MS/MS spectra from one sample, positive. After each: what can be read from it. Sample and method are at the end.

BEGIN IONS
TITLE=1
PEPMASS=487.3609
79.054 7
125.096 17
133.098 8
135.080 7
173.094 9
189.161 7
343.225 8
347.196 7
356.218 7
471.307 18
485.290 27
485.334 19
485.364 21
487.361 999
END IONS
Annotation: Fragments with one fitting formula: 135.080 C9H11O+, 125.096 C8H13O+, 79.054 C6H7+. It comes off at 7.9 min.

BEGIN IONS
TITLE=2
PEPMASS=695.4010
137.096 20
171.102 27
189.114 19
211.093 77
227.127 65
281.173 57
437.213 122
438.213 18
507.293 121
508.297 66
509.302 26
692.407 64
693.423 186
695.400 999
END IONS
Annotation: Fragments with one fitting formula: 137.096 C9H13O+. It comes off at 8.0 min.

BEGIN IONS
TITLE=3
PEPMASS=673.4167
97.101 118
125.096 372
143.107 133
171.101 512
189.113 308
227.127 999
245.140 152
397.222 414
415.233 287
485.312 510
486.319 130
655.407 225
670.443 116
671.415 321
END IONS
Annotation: Losses from the precursor: H2O to 655.407. Fragments with one fitting formula: 143.107 C8H15O2+, 125.096 C8H13O+, 97.101 C7H13+. It comes off at 8.0 min.

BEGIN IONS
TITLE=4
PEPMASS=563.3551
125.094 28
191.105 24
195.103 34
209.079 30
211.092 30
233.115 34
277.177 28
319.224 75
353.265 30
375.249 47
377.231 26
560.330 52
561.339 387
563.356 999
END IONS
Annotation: Ion formula probably C30H52NaO8+. It comes off at 8.0 min.

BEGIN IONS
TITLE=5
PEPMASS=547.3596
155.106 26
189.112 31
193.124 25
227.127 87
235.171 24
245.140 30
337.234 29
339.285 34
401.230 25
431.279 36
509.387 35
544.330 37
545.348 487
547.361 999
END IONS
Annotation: Ion formula probably C30H52NaO7+. This scan alone may not settle the call. It comes off at 8.0 min.

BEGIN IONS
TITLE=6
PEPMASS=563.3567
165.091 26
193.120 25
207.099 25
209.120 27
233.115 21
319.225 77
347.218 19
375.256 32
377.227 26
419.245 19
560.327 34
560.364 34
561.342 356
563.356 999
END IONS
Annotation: Ion formula probably C30H52NaO8+. This scan alone may not settle the call. It comes off at 8.0 min.

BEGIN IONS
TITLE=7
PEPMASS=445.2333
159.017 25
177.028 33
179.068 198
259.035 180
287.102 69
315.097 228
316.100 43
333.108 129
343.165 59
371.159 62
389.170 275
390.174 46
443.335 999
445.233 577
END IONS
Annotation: Ion formula probably C20H39NaO7P+. Likely class: Organic phosphonic acids and derivatives. Estimated probability 0.90. It comes off at 8.0 min.
Assigned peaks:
m/z 179.068 C8H12NaO3+
m/z 259.035 C8H13NaO6P+
m/z 287.102 C11H21NaO5P+
m/z 315.097 C12H21NaO6P+
m/z 333.108 C12H23NaO7P+
m/z 371.159 C16H29NaO6P+ loss of C4H10O
m/z 389.170 C16H31NaO7P+ loss of C4H8
m/z 445.233 C20H39NaO7P+ (precursor)

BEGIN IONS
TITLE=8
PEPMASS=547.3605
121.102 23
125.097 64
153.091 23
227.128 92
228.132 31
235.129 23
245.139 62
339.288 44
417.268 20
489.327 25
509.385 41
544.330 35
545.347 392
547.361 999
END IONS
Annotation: Ion formula probably C30H52NaO7+. This scan alone may not settle the call. It comes off at 8.0 min.

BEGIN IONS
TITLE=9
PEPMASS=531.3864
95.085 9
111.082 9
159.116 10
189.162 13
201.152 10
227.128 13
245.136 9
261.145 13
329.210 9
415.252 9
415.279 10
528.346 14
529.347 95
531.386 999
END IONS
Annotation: Fragments with one fitting formula: 159.116 C12H15+, 95.085 C7H11+. It comes off at 8.1 min.

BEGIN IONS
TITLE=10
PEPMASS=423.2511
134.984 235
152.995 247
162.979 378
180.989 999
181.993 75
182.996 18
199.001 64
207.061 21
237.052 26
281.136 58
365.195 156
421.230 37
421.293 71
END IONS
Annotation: Tentatively dibutyl 2-dibutoxyphosphorylbutanedioate, CCCCOC(=O)CC(C(=O)OCCCC)P(=O)(OCCCC)OCCCC (C20H39O7P, [M+H]+). Likely class: Organic phosphonic acids and derivatives. Estimated probability 0.63. It comes off at 8.1 min.
Assigned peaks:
m/z 134.984 C3H4O4P+
m/z 152.995 C3H6O5P+
m/z 162.979 C4H4O5P+
m/z 180.989 C4H6O6P+
Chance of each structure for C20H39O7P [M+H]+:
dibutyl 2-dibutoxyphosphorylbutanedioate, CCCCOC(=O)CC(C(=O)OCCCC)P(=O)(OCCCC)OCCCC 0.63
none of these 0.37

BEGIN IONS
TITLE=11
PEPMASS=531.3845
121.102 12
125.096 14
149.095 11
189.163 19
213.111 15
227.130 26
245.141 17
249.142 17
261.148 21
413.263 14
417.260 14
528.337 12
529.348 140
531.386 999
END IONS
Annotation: Unknown. It comes off at 8.1 min.

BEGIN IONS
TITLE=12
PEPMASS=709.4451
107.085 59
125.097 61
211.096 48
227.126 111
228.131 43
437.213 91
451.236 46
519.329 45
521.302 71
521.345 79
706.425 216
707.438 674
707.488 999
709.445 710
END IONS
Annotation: Fragments with one fitting formula: 125.097 C8H13O+, 107.085 C8H11+. It comes off at 8.2 min.

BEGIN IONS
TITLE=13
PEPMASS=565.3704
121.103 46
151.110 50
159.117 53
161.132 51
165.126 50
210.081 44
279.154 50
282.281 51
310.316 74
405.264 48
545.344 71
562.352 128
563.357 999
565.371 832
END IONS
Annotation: Fragments with one fitting formula: 161.132 C12H17+, 159.117 C12H15+. It comes off at 8.2 min.

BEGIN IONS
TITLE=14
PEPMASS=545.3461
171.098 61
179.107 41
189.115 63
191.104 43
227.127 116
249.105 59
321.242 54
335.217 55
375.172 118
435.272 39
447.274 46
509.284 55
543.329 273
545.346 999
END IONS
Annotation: Ion formula probably C32H49O7+. This scan alone may not settle the call. It comes off at 8.3 min.

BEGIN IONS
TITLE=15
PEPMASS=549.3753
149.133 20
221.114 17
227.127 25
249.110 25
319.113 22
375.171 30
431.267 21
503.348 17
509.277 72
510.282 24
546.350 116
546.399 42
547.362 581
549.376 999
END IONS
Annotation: Ion formula probably C30H54NaO7+. Another ion of the same compound would help confirm this. It comes off at 8.3 min.

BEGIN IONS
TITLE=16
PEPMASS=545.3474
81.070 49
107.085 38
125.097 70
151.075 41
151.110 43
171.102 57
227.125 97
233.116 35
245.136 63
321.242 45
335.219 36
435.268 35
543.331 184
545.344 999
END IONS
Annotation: Ion formula probably C32H49O7+. This scan alone may not settle the call. It comes off at 8.3 min.

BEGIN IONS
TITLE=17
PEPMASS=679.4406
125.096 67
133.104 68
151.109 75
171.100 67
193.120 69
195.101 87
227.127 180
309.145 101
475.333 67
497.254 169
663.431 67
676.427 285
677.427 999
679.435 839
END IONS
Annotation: Not annotated. It comes off at 8.3 min.

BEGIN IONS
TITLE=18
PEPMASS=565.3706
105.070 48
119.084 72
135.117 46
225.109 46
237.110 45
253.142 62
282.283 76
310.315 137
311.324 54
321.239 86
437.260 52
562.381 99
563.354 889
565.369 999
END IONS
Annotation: Ion formula probably C30H54NaO8+. It comes off at 8.4 min.

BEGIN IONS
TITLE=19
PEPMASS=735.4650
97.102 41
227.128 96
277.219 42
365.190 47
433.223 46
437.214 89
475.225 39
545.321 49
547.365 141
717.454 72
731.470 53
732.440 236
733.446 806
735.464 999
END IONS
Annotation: Unassigned. It comes off at 8.4 min.

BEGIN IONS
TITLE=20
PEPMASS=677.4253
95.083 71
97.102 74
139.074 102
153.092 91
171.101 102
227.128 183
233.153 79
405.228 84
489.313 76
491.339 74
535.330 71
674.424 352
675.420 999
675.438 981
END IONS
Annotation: No annotation. It comes off at 8.4 min.

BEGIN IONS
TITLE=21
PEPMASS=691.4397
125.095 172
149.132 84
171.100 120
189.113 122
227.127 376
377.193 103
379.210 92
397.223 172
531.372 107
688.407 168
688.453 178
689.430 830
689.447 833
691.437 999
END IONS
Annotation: Fragments with one fitting formula: 149.132 C11H17+. It comes off at 8.4 min.

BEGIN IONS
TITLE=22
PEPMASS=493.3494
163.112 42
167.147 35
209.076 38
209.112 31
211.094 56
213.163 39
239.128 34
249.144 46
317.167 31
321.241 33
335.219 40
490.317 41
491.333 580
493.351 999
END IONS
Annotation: Ion formula probably C27H50NaO6+. It comes off at 8.4 min.

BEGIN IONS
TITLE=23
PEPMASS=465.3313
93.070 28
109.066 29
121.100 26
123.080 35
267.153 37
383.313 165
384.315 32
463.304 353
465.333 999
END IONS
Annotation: Ion formula probably C29H46NaO3+. Another ion of the same compound would help confirm this. It comes off at 8.5 min.

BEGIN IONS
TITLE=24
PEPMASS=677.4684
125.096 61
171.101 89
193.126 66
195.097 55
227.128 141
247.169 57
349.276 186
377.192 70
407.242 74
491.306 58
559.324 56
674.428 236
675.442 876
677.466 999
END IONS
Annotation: Fragments with one fitting formula: 125.096 C8H13O+. It comes off at 8.5 min.

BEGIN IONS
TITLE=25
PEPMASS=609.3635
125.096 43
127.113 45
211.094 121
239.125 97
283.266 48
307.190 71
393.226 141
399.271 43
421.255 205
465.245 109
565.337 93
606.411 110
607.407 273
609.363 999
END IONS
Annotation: Fragments with one fitting formula: 125.096 C8H13O+. It comes off at 8.5 min.

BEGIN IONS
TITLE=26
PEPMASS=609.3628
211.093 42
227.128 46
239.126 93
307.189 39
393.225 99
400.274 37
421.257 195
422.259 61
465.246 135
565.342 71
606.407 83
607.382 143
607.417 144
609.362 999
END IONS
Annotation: Unassigned. It comes off at 8.6 min.

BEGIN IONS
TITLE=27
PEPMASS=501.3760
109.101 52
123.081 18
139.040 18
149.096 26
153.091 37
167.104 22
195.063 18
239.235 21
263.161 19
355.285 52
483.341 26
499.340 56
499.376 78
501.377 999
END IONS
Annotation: Fragments with one fitting formula: 149.096 C10H13O+, 123.081 C8H11O+, 109.101 C8H13+. It comes off at 8.6 min.

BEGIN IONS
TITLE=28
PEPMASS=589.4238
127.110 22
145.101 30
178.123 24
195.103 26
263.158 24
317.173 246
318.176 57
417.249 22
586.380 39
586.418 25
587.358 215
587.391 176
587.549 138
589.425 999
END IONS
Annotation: Fragments with one fitting formula: 145.101 C11H13+. It comes off at 8.6 min.

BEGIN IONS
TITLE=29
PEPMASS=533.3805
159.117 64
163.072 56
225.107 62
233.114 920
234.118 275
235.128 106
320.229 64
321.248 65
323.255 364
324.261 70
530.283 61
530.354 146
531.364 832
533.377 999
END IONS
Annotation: Fragments with one fitting formula: 159.117 C12H15+. It comes off at 8.6 min.

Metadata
Organism or sample type: Homo sapiens
Instrument: maXis
Preparation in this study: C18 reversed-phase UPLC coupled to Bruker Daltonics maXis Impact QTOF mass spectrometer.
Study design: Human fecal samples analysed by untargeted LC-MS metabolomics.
Run details: method: C18 reversed-phase UPLC, Bruker maXis Impact QTOF; material: feces
Title: ONR - Human- QTOF
Accession: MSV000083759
